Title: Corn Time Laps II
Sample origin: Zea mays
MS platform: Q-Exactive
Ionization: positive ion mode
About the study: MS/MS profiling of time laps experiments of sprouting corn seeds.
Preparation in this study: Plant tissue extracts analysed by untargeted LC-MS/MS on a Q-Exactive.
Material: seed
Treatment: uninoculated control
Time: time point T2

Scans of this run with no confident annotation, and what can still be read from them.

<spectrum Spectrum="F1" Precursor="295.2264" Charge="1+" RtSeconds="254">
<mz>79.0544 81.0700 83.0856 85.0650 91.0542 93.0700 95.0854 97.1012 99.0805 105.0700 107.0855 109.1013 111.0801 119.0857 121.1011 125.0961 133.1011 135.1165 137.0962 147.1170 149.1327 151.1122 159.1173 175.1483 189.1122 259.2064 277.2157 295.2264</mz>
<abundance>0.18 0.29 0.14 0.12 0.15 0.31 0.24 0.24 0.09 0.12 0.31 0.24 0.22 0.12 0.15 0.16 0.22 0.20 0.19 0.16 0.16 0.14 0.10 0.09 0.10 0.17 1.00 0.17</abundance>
<ann>"C6H7+" "C6H9+" "C6H11+" "C5H9O+" "C7H7+" "C7H9+" "C7H11+" "C7H13+" "C6H11O+" "C8H9+" "C8H11+" "C8H13+" "C7H11O+" "C9H11+" "C9H13+" "C8H13O+" "C10H13+" "C10H15+" "C9H13O+" "C11H15+" "C11H17+" "C10H15O+" "C12H15+" "C13H19+" "" "C18H27O+ loss of 2 H2O" "C18H29O2+ loss of H2O" "C18H31O3+ (precursor)"</ann>
</spectrum>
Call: Tentatively the lipid FA 18:3;O (C18H30O3, [M+H]+). Confidence 0.53.

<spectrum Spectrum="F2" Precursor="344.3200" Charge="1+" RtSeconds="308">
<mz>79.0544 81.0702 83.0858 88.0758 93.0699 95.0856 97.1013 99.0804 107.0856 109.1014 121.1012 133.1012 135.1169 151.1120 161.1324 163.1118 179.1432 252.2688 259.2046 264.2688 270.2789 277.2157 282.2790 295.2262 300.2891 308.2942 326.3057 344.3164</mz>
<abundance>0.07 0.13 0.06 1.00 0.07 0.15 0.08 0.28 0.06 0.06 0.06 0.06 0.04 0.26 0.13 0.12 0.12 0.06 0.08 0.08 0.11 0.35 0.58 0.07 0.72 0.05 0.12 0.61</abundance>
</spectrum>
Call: By mass alone: 133.1012 C10H13+, 121.1012 C9H13+, 109.1014 C8H13+, 107.0856 C8H11+, 99.0804 C6H11O+, 97.1013 C7H13+, 95.0856 C7H11+, 93.0699 C7H9+, 88.0758 C4H10NO+, 83.0858 C6H11+, 81.0702 C6H9+, 79.0544 C6H7+. No formula scored well. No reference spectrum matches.

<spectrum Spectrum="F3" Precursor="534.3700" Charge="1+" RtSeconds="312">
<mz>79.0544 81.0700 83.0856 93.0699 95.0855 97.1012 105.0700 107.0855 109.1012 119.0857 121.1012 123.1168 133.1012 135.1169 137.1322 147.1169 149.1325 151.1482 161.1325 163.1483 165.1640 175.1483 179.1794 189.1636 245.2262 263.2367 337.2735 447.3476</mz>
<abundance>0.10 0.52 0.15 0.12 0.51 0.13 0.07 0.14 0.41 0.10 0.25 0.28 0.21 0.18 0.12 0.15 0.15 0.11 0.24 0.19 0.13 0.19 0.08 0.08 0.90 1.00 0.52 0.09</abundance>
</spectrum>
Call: By mass alone: 165.1640 C12H21+, 163.1483 C12H19+, 161.1325 C12H17+, 151.1482 C11H19+, 149.1325 C11H17+, 147.1169 C11H15+, 137.1322 C10H17+, 135.1169 C10H15+, 133.1012 C10H13+, 123.1168 C9H15+, 121.1012 C9H13+, 119.0857 C9H11+, 109.1012 C8H13+, 107.0855 C8H11+, 105.0700 C8H9+, 97.1012 C7H13+, 95.0855 C7H11+, 93.0699 C7H9+, 83.0856 C6H11+, 81.0700 C6H9+, 79.0544 C6H7+. Tentative formulas, best first: C31H53NO4P+ (100% of fragment height). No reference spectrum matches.

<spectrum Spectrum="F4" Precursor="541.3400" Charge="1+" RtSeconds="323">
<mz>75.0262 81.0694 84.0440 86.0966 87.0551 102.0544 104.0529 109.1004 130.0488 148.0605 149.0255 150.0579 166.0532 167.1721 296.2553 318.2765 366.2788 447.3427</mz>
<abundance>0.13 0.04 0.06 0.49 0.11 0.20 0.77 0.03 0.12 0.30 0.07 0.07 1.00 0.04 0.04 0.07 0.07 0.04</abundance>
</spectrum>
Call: By mass alone: 102.0544 C4H8NO2+, 87.0551 C3H7N2O+, 86.0966 C5H12N+, 84.0440 C4H6NO+. Possible markers: 86.0966 (leucine or isoleucine immonium). No formula scored well. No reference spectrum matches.

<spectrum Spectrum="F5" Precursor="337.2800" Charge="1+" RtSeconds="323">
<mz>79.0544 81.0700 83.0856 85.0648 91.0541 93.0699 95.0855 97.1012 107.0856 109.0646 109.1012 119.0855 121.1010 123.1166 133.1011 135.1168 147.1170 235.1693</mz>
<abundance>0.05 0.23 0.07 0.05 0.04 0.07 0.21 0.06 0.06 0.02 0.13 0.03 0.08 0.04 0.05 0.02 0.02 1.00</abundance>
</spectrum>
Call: By mass alone: 133.1011 C10H13+, 121.1010 C9H13+, 109.1012 C8H13+, 107.0856 C8H11+, 97.1012 C7H13+, 95.0855 C7H11+, 93.0699 C7H9+, 83.0856 C6H11+, 81.0700 C6H9+. No formula scored well. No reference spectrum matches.

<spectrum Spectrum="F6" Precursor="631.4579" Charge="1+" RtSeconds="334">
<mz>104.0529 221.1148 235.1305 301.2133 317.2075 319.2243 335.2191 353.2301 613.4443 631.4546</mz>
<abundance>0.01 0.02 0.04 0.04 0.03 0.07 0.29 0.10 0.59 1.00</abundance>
<ann>"" "" "C12H20NaO3+" "C18H30NaO2+" "C18H30NaO3+" "C18H32NaO3+" "C18H32NaO4+" "C18H34NaO5+" "C36H62NaO6+ loss of H2O" "C36H64NaO7+ (precursor)"</ann>
</spectrum>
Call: Likely formula C36H64O7 ([M+Na]+, ion C36H64NaO7+). Class: Fatty Acyls. Confidence 0.89.

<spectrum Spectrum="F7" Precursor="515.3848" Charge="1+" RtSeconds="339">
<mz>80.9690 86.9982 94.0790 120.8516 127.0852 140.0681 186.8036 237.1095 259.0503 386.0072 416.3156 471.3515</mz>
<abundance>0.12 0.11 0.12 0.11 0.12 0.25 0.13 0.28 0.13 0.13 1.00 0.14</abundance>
<ann>"" "" "" "" "C4H12N2NaO+" "C5H11NNaO2+" "" "C11H18NaO4+" "" "" "" ""</ann>
</spectrum>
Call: Likely formula C29H52N2O4 ([M+Na]+, ion C29H52N2NaO4+). A better scan would help confirm this. Confidence 0.79.

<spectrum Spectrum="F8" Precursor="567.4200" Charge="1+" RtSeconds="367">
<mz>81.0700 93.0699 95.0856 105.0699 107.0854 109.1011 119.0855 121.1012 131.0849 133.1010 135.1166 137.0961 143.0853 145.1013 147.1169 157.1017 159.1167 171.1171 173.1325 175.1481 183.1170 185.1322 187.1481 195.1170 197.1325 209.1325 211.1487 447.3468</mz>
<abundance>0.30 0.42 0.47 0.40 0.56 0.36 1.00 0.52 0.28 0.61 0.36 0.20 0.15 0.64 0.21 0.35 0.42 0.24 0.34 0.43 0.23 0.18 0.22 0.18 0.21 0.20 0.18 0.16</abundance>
<ann>"C6H9+" "C7H9+" "C7H11+" "C8H9+" "C8H11+" "C8H13+" "C9H11+" "C9H13+" "C10H11+" "C10H13+" "C10H15+" "C9H13O+" "C11H11+" "C11H13+" "C11H15+" "C12H13+" "C12H15+" "C13H15+" "C13H17+" "C13H19+" "C14H15+" "C14H17+" "C14H19+" "C15H15+" "C15H17+" "C16H17+" "C16H19+" ""</ann>
</spectrum>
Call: Likely formula C40H54O2 ([M+H]+, ion C40H55O2+). Class: Prenol lipids. Confidence 0.85.
Chance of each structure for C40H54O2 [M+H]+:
Diatoxanthin, CC(C#CC1=C(C)CC(O)CC1(C)C)=CC=CC(C)=CC=CC=C(C)C=CC=C(C)C=CC1=C(C)CC(O)CC1(C)C, p=0.11
not listed, p=0.89

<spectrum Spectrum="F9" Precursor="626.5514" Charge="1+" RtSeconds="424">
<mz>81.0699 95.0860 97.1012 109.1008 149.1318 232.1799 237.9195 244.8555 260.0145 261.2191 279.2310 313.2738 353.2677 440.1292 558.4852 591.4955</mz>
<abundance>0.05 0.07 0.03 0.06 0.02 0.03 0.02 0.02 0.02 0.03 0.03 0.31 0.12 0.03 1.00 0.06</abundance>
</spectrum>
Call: Tentative formulas, best first: C41H72NO3+ (65% of fragment height). Assuming C41H72NO3+: peaks explained: 558.4852 C36H64NO3+, 313.2738 C19H37O3+, 109.1008 C8H13+, 95.0860 C7H11+, 81.0699 C6H9+. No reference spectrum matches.

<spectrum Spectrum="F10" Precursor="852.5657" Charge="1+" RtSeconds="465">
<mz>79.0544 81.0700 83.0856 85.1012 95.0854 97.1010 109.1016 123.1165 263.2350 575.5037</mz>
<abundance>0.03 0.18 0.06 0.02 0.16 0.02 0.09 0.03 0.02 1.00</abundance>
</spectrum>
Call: By mass alone: 109.1016 C8H13+, 95.0854 C7H11+, 83.0856 C6H11+, 81.0700 C6H9+. No formula scored well. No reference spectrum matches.
